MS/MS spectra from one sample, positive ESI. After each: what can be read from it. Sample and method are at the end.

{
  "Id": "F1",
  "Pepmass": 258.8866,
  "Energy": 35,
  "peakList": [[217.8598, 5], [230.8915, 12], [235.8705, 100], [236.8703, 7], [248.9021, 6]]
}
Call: Reads as inorganic or metal-containing ion.

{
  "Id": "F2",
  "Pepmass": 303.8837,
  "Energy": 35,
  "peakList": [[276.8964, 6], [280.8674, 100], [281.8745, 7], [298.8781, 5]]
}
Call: Reads as inorganic or metal-containing ion.

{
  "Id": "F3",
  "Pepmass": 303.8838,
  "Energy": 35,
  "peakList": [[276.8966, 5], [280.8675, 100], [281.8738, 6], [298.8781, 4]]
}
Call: Reads as inorganic or metal-containing ion.

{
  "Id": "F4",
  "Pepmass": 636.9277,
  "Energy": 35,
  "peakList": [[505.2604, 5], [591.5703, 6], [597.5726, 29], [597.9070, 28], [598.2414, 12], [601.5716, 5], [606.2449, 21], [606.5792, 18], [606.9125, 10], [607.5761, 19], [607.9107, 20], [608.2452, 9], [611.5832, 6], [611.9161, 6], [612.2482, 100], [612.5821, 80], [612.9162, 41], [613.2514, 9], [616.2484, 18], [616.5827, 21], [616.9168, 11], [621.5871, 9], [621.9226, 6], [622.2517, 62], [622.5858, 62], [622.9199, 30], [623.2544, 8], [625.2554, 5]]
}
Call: Reads as inorganic or metal-containing ion.

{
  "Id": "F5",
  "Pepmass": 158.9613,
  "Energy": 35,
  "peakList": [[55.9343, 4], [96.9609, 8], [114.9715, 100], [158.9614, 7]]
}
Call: Reads as inorganic or metal-containing ion.

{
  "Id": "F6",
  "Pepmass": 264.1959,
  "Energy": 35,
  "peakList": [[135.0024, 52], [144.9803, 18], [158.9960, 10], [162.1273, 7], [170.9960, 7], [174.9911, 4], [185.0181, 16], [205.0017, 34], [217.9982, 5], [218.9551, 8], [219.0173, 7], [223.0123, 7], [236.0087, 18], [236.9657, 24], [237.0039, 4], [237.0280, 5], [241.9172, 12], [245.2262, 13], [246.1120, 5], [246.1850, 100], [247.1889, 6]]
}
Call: Tentative composition C16H26NO2+. Much of the strong signal is not assigned to this ion.

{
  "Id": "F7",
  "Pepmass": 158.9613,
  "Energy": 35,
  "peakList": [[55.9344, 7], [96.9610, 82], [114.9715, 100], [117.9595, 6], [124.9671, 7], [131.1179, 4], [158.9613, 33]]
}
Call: Reads as inorganic or metal-containing ion.

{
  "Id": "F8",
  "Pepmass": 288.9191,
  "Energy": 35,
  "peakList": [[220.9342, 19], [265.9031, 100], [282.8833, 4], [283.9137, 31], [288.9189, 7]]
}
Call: Reads as inorganic or metal-containing ion.

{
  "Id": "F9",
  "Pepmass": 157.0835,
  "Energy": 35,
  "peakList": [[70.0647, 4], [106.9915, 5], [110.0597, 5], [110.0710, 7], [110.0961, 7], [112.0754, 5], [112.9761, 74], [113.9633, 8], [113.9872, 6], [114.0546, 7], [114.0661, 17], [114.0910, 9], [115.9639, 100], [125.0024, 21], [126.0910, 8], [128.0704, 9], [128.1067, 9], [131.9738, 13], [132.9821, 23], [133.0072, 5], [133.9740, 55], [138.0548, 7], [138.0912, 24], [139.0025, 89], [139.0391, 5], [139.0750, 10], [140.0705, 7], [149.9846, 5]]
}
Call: Tentative composition C6H14NaO3+. The call may need more than this one scan. Much of the strong signal is not assigned to this ion.

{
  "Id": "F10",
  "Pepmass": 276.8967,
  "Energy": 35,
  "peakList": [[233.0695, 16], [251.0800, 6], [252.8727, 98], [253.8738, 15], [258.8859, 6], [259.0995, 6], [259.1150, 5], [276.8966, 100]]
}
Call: Reads as inorganic or metal-containing ion.

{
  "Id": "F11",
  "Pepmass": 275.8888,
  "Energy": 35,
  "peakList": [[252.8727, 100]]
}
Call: Reads as inorganic or metal-containing ion.

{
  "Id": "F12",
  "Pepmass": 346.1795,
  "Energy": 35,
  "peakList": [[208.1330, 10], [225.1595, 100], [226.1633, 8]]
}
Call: Tentative composition C15H28N3O4S+.
Fragment ions: 208.1330 C12H18NO2+ loss of C3H10N2O2S; 225.1595 C12H21N2O2+ loss of C3H7NO2S

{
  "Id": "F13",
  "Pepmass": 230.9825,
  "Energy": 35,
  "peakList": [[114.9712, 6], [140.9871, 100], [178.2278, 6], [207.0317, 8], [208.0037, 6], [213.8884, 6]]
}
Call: Reads as inorganic or metal-containing ion.

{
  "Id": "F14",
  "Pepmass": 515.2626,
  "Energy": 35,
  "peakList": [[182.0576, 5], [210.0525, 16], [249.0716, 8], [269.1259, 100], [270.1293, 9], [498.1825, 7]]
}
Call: Tentative composition C28H36N4NaO4+.
Fragment ions: 182.0576 C10H9NNaO+; 210.0525 C11H9NNaO2+; 269.1259 C14H18N2NaO2+

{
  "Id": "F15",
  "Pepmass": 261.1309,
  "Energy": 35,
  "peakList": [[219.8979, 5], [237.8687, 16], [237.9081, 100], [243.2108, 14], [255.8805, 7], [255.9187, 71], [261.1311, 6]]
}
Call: Reads as inorganic or metal-containing ion.

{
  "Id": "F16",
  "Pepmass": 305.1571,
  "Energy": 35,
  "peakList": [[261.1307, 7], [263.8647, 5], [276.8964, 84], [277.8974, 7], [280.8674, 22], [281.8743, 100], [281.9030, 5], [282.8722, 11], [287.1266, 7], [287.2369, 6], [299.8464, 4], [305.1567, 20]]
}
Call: Tentative composition C12H26NaO7+. Much of the strong signal is not assigned to this ion.

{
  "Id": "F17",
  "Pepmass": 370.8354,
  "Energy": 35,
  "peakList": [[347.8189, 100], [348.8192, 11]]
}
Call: Reads as inorganic or metal-containing ion.

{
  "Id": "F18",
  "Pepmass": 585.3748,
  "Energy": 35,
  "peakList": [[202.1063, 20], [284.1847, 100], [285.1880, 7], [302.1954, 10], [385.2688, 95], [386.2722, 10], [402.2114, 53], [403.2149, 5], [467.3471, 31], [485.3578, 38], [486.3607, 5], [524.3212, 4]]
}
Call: Tentative composition C30H53N2O9+.
Fragment ions: 284.1847 C15H26NO4+; 302.1954 C15H28NO5+; 385.2688 C20H37N2O5+; 402.2114 C19H32NO8+ loss of C11H21NO; 467.3471 C26H47N2O5+ loss of C4H6O4; 485.3578 C26H49N2O6+ loss of C4H4O3; 524.3212 C28H46NO8+ loss of C2H7NO

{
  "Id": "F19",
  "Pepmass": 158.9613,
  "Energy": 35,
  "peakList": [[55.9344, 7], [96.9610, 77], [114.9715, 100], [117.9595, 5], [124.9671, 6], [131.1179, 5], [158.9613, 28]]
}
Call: Reads as inorganic or metal-containing ion.
